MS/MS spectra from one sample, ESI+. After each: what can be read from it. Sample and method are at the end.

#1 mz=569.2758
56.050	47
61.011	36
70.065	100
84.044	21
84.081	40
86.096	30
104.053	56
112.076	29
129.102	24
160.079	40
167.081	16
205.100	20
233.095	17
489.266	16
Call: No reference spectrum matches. No formula scored well. By mass alone: 167.081 C8H11N2O2+, 129.102 C6H13N2O+, 112.076 C6H10NO+, 86.096 C5H12N+, 84.081 C5H10N+, 84.044 C4H6NO+, 70.065 C4H8N+, 56.050 C3H6N+. Often a marker: 86.096 (leucine or isoleucine immonium), 84.081 (lysine or pipecolate immonium), 84.044 (glutamate or glutamine fragment); isomers are possible. Observed at 203 s.

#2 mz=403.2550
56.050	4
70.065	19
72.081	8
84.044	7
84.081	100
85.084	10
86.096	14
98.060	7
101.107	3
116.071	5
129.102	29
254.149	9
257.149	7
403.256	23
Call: Likely formula C18H34N4O6 ([M+H]+, ion C18H35N4O6+). This scan alone may not settle the call. Confidence 0.73. Observed at 184 s.
Fragment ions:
  70.065 C4H8N+
  72.081 C4H10N+
  84.044 C4H6NO+
  84.081 C5H10N+
  86.096 C5H12N+
  98.060 C5H8NO+
  116.071 C5H10NO2+
  129.102 C6H13N2O+
  254.149 C12H20N3O3+
  257.149 C12H21N2O4+
  403.256 precursor

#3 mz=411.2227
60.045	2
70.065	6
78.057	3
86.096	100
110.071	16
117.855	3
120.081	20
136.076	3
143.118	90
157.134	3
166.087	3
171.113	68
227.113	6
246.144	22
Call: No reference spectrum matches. Formula candidates: C19H31N4O6+ 0.10. By mass alone: 171.113 C8H15N2O2+, 143.118 C7H15N2O+, 120.081 C8H10N+, 110.071 C5H8N3+, 86.096 C5H12N+, 70.065 C4H8N+. Often a marker: 120.081 (phenylalanine immonium), 110.071 (histidine immonium), 86.096 (leucine or isoleucine immonium); isomers are possible. Observed at 95 s.

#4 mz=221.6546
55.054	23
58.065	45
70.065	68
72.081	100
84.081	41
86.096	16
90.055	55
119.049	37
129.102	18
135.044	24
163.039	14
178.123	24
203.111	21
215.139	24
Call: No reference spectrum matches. No formula scored well. Observed at 142 s.

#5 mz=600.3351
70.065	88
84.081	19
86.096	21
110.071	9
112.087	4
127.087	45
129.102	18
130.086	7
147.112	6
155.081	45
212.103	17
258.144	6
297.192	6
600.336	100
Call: Likely formula C26H45N7O9 ([M+H]+, ion C26H46N7O9+). Likely class: Polypeptides. Confidence 0.88. Observed at 176 s.
Fragment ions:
  70.065 C4H8N+
  84.081 C5H10N+
  86.096 C5H12N+
  110.071 C5H8N3+
  112.087 C5H10N3+
  127.087 C6H11N2O+
  129.102 C6H13N2O+
  130.086 C6H12NO2+
  147.112 C6H15N2O2+
  155.081 C7H11N2O2+
  212.103 C9H14N3O3+
  297.192 C14H25N4O3+
  600.336 precursor

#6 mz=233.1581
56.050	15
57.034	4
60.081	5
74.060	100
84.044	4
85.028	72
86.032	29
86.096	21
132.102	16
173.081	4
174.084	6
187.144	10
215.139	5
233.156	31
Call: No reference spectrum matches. No formula scored well. By mass alone: 60.081 C3H10N+. Observed at 136 s.

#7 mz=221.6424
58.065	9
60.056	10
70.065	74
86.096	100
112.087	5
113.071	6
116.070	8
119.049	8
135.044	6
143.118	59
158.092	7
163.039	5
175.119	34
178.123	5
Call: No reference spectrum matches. No formula scored well. Observed at 182 s.

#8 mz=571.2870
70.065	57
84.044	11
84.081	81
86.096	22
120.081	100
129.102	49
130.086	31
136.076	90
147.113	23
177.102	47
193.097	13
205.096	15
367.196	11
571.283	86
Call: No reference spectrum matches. Formula candidates: C28H39N6O7+ 0.12. By mass alone: 147.113 C6H15N2O2+, 136.076 C8H10NO+, 130.086 C6H12NO2+, 129.102 C6H13N2O+, 120.081 C8H10N+, 86.096 C5H12N+, 84.081 C5H10N+, 84.044 C4H6NO+, 70.065 C4H8N+. Often a marker: 136.076 (tyrosine immonium), 120.081 (phenylalanine immonium), 86.096 (leucine or isoleucine immonium); isomers are possible. Observed at 201 s.

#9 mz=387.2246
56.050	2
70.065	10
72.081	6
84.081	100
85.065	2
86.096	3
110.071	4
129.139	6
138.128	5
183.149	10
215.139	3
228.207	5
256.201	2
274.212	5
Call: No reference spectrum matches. No formula scored well. By mass alone: 129.139 C7H17N2+, 84.081 C5H10N+, 72.081 C4H10N+, 70.065 C4H8N+. Often a marker: 84.081 (lysine or pipecolate immonium); isomers are possible. Observed at 188 s.

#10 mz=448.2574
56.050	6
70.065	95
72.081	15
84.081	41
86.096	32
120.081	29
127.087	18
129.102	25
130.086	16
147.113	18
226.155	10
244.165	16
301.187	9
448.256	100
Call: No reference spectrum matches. No formula scored well. By mass alone: 147.113 C6H15N2O2+, 130.086 C6H12NO2+, 129.102 C6H13N2O+, 127.087 C6H11N2O+, 120.081 C8H10N+, 86.096 C5H12N+, 84.081 C5H10N+, 72.081 C4H10N+, 70.065 C4H8N+, 56.050 C3H6N+. Often a marker: 120.081 (phenylalanine immonium), 86.096 (leucine or isoleucine immonium), 84.081 (lysine or pipecolate immonium); isomers are possible. Observed at 180 s.

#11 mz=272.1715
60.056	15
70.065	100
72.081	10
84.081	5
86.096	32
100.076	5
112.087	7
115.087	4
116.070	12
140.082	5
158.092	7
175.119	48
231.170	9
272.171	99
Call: Ion formula C11H22N5O3+; adduct and structure open. Likely class: Carboxylic acids and derivatives. This scan alone may not settle the call. Confidence 0.98. Observed at 192 s.
Fragment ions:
  70.065 C4H8N+
  72.081 C4H10N+
  84.081 C5H10N+
  86.096 C5H12N+
  100.076 C5H10NO+
  112.087 C5H10N3+
  115.087 C5H11N2O+
  116.070 C5H10NO2+
  140.082 C6H10N3O+
  158.092 C6H12N3O2+
  175.119 C6H15N4O2+ (loss of C5H7NO)
  272.171 precursor

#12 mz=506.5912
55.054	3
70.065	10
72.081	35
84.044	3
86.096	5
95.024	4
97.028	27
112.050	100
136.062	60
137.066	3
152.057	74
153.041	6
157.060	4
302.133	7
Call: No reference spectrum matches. No formula scored well. By mass alone: 136.062 C5H6N5+, 112.050 C4H6N3O+, 97.028 C5H5O2+, 72.081 C4H10N+, 70.065 C4H8N+. Often a marker: 136.062 (protonated adenine); isomers are possible. Observed at 171 s.

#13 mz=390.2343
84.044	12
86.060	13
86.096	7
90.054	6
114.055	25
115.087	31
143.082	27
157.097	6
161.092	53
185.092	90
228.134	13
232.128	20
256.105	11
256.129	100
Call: Likely formula C16H28N4O6 ([M+NH4]+, ion C16H32N5O6+). Likely class: Carboxylic acids and derivatives. Confidence 0.90. Observed at 154 s.
Fragment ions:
  84.044 C4H6NO+
  86.060 C4H8NO+
  86.096 C5H12N+
  90.054 C3H8NO2+
  114.055 C5H8NO2+
  115.087 C5H11N2O+
  143.082 C6H11N2O2+
  157.097 C7H13N2O2+
  161.092 C6H13N2O3+
  185.092 C8H13N2O3+
  228.134 C10H18N3O3+
  232.128 C9H18N3O4+
  256.105 C11H16N2O5+•
  256.129 C11H18N3O4+
Ranked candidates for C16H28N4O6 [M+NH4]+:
  0.13 CC(=O)NC(C)C(=O)NC(C)C(=O)NC(C)C(=O)NC(C(=O)O)C(C)C (in silico)
  0.87 other

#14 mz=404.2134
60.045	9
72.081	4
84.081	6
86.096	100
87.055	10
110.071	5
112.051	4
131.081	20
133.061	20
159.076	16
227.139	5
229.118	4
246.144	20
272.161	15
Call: Ion formula probably C16H30N5O7+. Confidence 0.77. Observed at 98 s.
Fragment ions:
  60.045 C2H6NO+
  84.081 C5H10N+
  86.096 C5H12N+
  87.055 C3H7N2O+
  110.071 C5H8N3+
  131.081 C5H11N2O2+
  133.061 C4H9N2O3+
  159.076 C6H11N2O3+
  227.139 C11H19N2O3+
  229.118 C10H17N2O4+
  246.144 C10H20N3O4+
  272.161 C12H22N3O4+
Ranked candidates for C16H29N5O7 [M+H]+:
  0.22 CC(C)CC(NC(=O)C(C)NC(=O)C(N)CO)C(=O)NC(CC(N)=O)C(=O)O
  0.78 other

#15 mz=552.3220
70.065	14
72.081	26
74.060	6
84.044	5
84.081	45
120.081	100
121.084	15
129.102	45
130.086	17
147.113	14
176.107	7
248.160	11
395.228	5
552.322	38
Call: Likely formula C26H42N6O7 ([M+H]+, ion C26H43N6O7+). Likely class: Polypeptides. What was isolated is the M+1 isotope of that ion. Confidence 0.81. Observed at 202 s.

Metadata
Organism or sample type: Mus musculus
Instrument: Q Exactive
Study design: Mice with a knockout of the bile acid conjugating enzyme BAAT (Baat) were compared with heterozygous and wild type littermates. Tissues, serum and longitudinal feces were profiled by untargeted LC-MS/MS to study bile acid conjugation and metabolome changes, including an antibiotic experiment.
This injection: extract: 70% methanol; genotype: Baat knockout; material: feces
Dataset: BAAT knockout mouse metabolome
Keywords: Mouse, bile acid, BAAT
